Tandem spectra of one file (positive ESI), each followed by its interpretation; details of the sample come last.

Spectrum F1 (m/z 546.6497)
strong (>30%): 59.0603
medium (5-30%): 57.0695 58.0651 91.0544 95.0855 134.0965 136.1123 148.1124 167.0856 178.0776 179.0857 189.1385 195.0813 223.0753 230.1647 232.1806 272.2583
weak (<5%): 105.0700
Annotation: Fragments with one fitting formula: 148.1124 C10H14N+, 136.1123 C9H14N+, 134.0965 C9H12N+, 95.0855 C7H11+, 91.0544 C7H7+, 59.0603 C2H7N2+, 58.0651 C3H8N+, 57.0695 C4H9+. No formula scored well. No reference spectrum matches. RT = 12.5 min

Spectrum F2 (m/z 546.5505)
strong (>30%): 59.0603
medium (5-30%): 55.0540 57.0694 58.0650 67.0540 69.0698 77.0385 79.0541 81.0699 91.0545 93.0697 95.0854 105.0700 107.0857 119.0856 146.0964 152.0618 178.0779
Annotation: Fragments with one fitting formula: 119.0856 C9H11+, 107.0857 C8H11+, 105.0700 C8H9+, 95.0854 C7H11+, 93.0697 C7H9+, 91.0545 C7H7+, 81.0699 C6H9+, 79.0541 C6H7+, 77.0385 C6H5+, 69.0698 C5H9+, 67.0540 C5H7+, 59.0603 C2H7N2+, 58.0650 C3H8N+, 55.0540 C4H7+. No formula scored well. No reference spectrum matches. RT = 12.5 min

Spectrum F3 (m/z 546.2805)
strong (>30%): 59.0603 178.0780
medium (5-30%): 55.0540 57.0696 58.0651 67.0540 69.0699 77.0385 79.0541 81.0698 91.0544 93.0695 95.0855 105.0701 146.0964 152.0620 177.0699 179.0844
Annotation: Fragments with one fitting formula: 105.0701 C8H9+, 95.0855 C7H11+, 93.0695 C7H9+, 91.0544 C7H7+, 81.0698 C6H9+, 79.0541 C6H7+, 77.0385 C6H5+, 69.0699 C5H9+, 67.0540 C5H7+, 59.0603 C2H7N2+, 58.0651 C3H8N+, 57.0696 C4H9+, 55.0540 C4H7+. Ranked ion formulas (unconfirmed): C28H40N3O8+, score 0.47. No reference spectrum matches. RT = 12.6 min

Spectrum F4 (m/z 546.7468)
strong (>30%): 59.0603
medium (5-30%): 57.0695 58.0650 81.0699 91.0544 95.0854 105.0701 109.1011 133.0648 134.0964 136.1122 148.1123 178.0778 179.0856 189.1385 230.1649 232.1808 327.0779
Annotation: Fragments with one fitting formula: 148.1123 C10H14N+, 136.1122 C9H14N+, 134.0964 C9H12N+, 109.1011 C8H13+, 105.0701 C8H9+, 95.0854 C7H11+, 91.0544 C7H7+, 81.0699 C6H9+, 59.0603 C2H7N2+, 58.0650 C3H8N+, 57.0695 C4H9+. No formula scored well. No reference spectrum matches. RT = 12.7 min

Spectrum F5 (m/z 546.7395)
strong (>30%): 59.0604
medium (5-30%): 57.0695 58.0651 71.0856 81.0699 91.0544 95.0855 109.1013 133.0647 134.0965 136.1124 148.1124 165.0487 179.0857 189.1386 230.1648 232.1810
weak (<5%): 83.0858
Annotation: Fragments with one fitting formula: 148.1124 C10H14N+, 136.1124 C9H14N+, 134.0965 C9H12N+, 109.1013 C8H13+, 95.0855 C7H11+, 91.0544 C7H7+, 81.0699 C6H9+, 71.0856 C5H11+, 59.0604 C2H7N2+, 58.0651 C3H8N+, 57.0695 C4H9+. No formula scored well. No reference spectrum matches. RT = 12.7 min

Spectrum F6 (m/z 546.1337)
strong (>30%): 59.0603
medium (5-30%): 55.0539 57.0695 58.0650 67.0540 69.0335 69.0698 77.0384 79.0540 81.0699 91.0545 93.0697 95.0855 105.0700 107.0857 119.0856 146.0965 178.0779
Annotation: Fragments with one fitting formula: 119.0856 C9H11+, 107.0857 C8H11+, 105.0700 C8H9+, 95.0855 C7H11+, 93.0697 C7H9+, 91.0545 C7H7+, 81.0699 C6H9+, 79.0540 C6H7+, 77.0384 C6H5+, 69.0698 C5H9+, 69.0335 C4H5O+, 67.0540 C5H7+, 59.0603 C2H7N2+, 58.0650 C3H8N+, 57.0695 C4H9+, 55.0539 C4H7+. No formula scored well. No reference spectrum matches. RT = 12.7 min

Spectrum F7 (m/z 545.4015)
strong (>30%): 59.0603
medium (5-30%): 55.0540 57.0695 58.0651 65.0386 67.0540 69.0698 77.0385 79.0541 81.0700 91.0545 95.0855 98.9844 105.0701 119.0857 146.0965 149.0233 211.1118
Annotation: Fragments with one fitting formula: 119.0857 C9H11+, 105.0701 C8H9+, 95.0855 C7H11+, 91.0545 C7H7+, 81.0700 C6H9+, 79.0541 C6H7+, 77.0385 C6H5+, 69.0698 C5H9+, 67.0540 C5H7+, 65.0386 C5H5+, 59.0603 C2H7N2+, 58.0651 C3H8N+, 57.0695 C4H9+, 55.0540 C4H7+. Ranked ion formulas (unconfirmed): C26H53N6O6+, score 0.17. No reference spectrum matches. RT = 12.9 min

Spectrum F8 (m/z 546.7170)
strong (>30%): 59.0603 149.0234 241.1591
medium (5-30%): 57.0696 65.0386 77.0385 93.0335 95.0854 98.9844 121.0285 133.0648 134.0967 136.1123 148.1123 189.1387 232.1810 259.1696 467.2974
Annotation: Fragments with one fitting formula: 148.1123 C10H14N+, 136.1123 C9H14N+, 134.0967 C9H12N+, 95.0854 C7H11+, 93.0335 C6H5O+, 77.0385 C6H5+, 65.0386 C5H5+, 59.0603 C2H7N2+, 57.0696 C4H9+. No formula scored well. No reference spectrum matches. RT = 12.9 min

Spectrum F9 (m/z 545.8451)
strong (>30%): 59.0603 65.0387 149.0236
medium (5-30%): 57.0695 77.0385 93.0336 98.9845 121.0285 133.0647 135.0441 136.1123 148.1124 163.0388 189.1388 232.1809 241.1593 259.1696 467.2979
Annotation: Fragments with one fitting formula: 148.1124 C10H14N+, 136.1123 C9H14N+, 93.0336 C6H5O+, 77.0385 C6H5+, 65.0387 C5H5+, 59.0603 C2H7N2+, 57.0695 C4H9+. No formula scored well. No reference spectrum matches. RT = 12.9 min

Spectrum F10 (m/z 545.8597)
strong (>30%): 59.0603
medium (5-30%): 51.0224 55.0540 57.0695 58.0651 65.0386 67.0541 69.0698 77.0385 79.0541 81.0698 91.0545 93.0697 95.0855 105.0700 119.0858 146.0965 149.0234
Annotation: Fragments with one fitting formula: 119.0858 C9H11+, 105.0700 C8H9+, 95.0855 C7H11+, 93.0697 C7H9+, 91.0545 C7H7+, 81.0698 C6H9+, 79.0541 C6H7+, 77.0385 C6H5+, 69.0698 C5H9+, 67.0541 C5H7+, 65.0386 C5H5+, 59.0603 C2H7N2+, 58.0651 C3H8N+, 57.0695 C4H9+, 55.0540 C4H7+. No formula scored well. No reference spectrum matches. RT = 13.0 min

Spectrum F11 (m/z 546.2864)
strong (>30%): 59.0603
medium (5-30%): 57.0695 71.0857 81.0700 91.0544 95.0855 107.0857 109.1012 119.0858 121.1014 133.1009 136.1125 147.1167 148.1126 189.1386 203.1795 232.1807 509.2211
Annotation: Fragments with one fitting formula: 148.1126 C10H14N+, 147.1167 C11H15+, 136.1125 C9H14N+, 133.1009 C10H13+, 121.1014 C9H13+, 119.0858 C9H11+, 109.1012 C8H13+, 107.0857 C8H11+, 95.0855 C7H11+, 91.0544 C7H7+, 81.0700 C6H9+, 71.0857 C5H11+, 59.0603 C2H7N2+, 57.0695 C4H9+. No formula scored well. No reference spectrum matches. RT = 13.1 min

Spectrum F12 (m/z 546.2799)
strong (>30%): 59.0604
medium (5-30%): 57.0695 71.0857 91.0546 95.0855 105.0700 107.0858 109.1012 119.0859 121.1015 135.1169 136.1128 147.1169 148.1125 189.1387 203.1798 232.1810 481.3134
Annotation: Fragments with one fitting formula: 148.1125 C10H14N+, 147.1169 C11H15+, 135.1169 C10H15+, 121.1015 C9H13+, 119.0859 C9H11+, 109.1012 C8H13+, 107.0858 C8H11+, 105.0700 C8H9+, 95.0855 C7H11+, 91.0546 C7H7+, 71.0857 C5H11+, 59.0604 C2H7N2+, 57.0695 C4H9+. Ranked ion formulas (unconfirmed): C28H40N3O8+, score 0.14. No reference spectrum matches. RT = 13.1 min

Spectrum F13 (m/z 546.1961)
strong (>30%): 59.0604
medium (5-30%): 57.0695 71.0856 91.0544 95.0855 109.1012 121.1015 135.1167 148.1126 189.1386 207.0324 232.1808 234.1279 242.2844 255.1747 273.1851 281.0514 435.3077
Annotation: Fragments with one fitting formula: 148.1126 C10H14N+, 135.1167 C10H15+, 121.1015 C9H13+, 109.1012 C8H13+, 95.0855 C7H11+, 91.0544 C7H7+, 71.0856 C5H11+, 59.0604 C2H7N2+, 57.0695 C4H9+. No formula scored well. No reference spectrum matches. RT = 13.3 min

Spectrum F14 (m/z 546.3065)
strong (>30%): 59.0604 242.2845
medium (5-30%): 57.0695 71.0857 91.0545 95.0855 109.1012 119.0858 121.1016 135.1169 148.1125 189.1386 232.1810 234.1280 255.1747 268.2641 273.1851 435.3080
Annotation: Fragments with one fitting formula: 148.1125 C10H14N+, 135.1169 C10H15+, 121.1016 C9H13+, 119.0858 C9H11+, 109.1012 C8H13+, 95.0855 C7H11+, 91.0545 C7H7+, 71.0857 C5H11+, 59.0604 C2H7N2+, 57.0695 C4H9+. No formula scored well. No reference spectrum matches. RT = 13.3 min

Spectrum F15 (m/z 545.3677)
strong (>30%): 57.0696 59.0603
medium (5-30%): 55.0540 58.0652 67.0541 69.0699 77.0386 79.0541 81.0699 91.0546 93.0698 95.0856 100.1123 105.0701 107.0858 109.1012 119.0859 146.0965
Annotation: Fragments with one fitting formula: 119.0859 C9H11+, 109.1012 C8H13+, 107.0858 C8H11+, 105.0701 C8H9+, 100.1123 C6H14N+, 95.0856 C7H11+, 93.0698 C7H9+, 91.0546 C7H7+, 81.0699 C6H9+, 79.0541 C6H7+, 77.0386 C6H5+, 69.0699 C5H9+, 67.0541 C5H7+, 59.0603 C2H7N2+, 58.0652 C3H8N+, 57.0696 C4H9+, 55.0540 C4H7+. No formula scored well. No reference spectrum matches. RT = 13.3 min

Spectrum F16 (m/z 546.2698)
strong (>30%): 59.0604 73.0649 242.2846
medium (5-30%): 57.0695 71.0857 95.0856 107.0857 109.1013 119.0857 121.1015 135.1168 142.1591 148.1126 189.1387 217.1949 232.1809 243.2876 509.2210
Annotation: Fragments with one fitting formula: 148.1126 C10H14N+, 142.1591 C9H20N+, 135.1168 C10H15+, 121.1015 C9H13+, 119.0857 C9H11+, 109.1013 C8H13+, 107.0857 C8H11+, 95.0856 C7H11+, 73.0649 C4H9O+, 71.0857 C5H11+, 59.0604 C2H7N2+, 57.0695 C4H9+. No formula scored well. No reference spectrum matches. RT = 13.4 min

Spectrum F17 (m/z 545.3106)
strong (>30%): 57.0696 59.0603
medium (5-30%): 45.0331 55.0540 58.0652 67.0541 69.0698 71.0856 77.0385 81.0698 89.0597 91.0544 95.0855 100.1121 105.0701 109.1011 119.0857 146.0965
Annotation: Fragments with one fitting formula: 119.0857 C9H11+, 109.1011 C8H13+, 105.0701 C8H9+, 100.1121 C6H14N+, 95.0855 C7H11+, 91.0544 C7H7+, 89.0597 C4H9O2+, 81.0698 C6H9+, 77.0385 C6H5+, 71.0856 C5H11+, 69.0698 C5H9+, 67.0541 C5H7+, 59.0603 C2H7N2+, 58.0652 C3H8N+, 57.0696 C4H9+, 55.0540 C4H7+, 45.0331 C2H5O+. No formula scored well. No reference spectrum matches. RT = 13.5 min

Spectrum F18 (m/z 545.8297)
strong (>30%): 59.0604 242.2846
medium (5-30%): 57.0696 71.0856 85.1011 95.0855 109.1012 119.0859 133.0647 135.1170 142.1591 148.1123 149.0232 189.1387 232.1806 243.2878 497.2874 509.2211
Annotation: Fragments with one fitting formula: 148.1123 C10H14N+, 142.1591 C9H20N+, 135.1170 C10H15+, 119.0859 C9H11+, 109.1012 C8H13+, 95.0855 C7H11+, 85.1011 C6H13+, 71.0856 C5H11+, 59.0604 C2H7N2+, 57.0696 C4H9+. No formula scored well. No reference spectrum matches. RT = 13.5 min

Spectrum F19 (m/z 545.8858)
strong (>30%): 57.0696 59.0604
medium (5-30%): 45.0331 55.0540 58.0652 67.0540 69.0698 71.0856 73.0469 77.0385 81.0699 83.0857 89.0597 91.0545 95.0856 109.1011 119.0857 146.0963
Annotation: Fragments with one fitting formula: 119.0857 C9H11+, 109.1011 C8H13+, 95.0856 C7H11+, 91.0545 C7H7+, 89.0597 C4H9O2+, 83.0857 C6H11+, 81.0699 C6H9+, 77.0385 C6H5+, 71.0856 C5H11+, 69.0698 C5H9+, 67.0540 C5H7+, 59.0604 C2H7N2+, 58.0652 C3H8N+, 57.0696 C4H9+, 55.0540 C4H7+, 45.0331 C2H5O+. No formula scored well. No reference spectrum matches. RT = 13.6 min

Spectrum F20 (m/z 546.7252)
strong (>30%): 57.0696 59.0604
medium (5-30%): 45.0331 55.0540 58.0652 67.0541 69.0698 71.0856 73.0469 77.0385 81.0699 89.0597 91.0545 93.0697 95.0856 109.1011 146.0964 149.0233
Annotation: Fragments with one fitting formula: 109.1011 C8H13+, 95.0856 C7H11+, 93.0697 C7H9+, 91.0545 C7H7+, 89.0597 C4H9O2+, 81.0699 C6H9+, 77.0385 C6H5+, 71.0856 C5H11+, 69.0698 C5H9+, 67.0541 C5H7+, 59.0604 C2H7N2+, 58.0652 C3H8N+, 57.0696 C4H9+, 55.0540 C4H7+, 45.0331 C2H5O+. No formula scored well. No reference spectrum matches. RT = 13.6 min

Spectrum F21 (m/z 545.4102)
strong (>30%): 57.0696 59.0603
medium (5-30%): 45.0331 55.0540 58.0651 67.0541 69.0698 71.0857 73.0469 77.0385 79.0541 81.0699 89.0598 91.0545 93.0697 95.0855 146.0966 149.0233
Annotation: Fragments with one fitting formula: 95.0855 C7H11+, 93.0697 C7H9+, 91.0545 C7H7+, 89.0598 C4H9O2+, 81.0699 C6H9+, 79.0541 C6H7+, 77.0385 C6H5+, 71.0857 C5H11+, 69.0698 C5H9+, 67.0541 C5H7+, 59.0603 C2H7N2+, 58.0651 C3H8N+, 57.0696 C4H9+, 55.0540 C4H7+, 45.0331 C2H5O+. Ranked ion formulas (unconfirmed): C36H53N2O2+, score 0.30. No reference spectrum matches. RT = 13.7 min

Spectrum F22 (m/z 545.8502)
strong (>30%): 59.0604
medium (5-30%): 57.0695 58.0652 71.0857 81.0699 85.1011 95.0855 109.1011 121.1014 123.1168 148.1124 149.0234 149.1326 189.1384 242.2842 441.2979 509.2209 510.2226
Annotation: Fragments with one fitting formula: 149.1326 C11H17+, 148.1124 C10H14N+, 123.1168 C9H15+, 121.1014 C9H13+, 109.1011 C8H13+, 95.0855 C7H11+, 85.1011 C6H13+, 81.0699 C6H9+, 71.0857 C5H11+, 59.0604 C2H7N2+, 58.0652 C3H8N+, 57.0695 C4H9+. No formula scored well. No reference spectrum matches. RT = 13.7 min

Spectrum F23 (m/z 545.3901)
strong (>30%): 57.0696 [C4H9+] 59.0604 [C2H7N2+]
medium (5-30%): 45.0331 [C2H5O+] 55.0540 [C4H7+] 58.0652 [C3H8N+] 67.0541 [C5H7+] 69.0698 [C5H9+] 71.0857 [C5H11+] 73.0469 77.0385 [C6H5+] 81.0699 [C6H9+] 89.0597 91.0544 [C7H7+] 93.0697 [C7H9+] 95.0855 [C7H11+] 109.1011 [C8H13+] 146.0965 149.0233 [C8H5O3+]
Annotation: Ion formula probably C27H53N4O7+. The call may need more than this one scan. Confidence 0.55. RT = 13.7 min

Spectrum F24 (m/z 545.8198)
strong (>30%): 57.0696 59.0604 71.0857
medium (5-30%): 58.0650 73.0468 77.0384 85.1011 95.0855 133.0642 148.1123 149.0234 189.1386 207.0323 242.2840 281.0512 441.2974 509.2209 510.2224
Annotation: Fragments with one fitting formula: 148.1123 C10H14N+, 95.0855 C7H11+, 85.1011 C6H13+, 77.0384 C6H5+, 71.0857 C5H11+, 59.0604 C2H7N2+, 58.0650 C3H8N+, 57.0696 C4H9+. No formula scored well. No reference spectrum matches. RT = 13.8 min

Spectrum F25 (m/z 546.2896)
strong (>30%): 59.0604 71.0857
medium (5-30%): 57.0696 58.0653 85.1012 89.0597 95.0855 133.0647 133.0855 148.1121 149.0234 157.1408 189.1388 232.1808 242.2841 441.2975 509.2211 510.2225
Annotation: Fragments with one fitting formula: 148.1121 C10H14N+, 95.0855 C7H11+, 89.0597 C4H9O2+, 85.1012 C6H13+, 71.0857 C5H11+, 59.0604 C2H7N2+, 58.0653 C3H8N+, 57.0696 C4H9+. No formula scored well. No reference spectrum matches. RT = 13.9 min

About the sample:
Species named by the depositors: Water
Preparation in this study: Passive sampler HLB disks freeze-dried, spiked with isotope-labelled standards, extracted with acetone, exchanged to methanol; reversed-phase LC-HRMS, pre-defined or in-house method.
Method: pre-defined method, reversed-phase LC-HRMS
Material: drinking water passive sampler extract
Keywords: Network
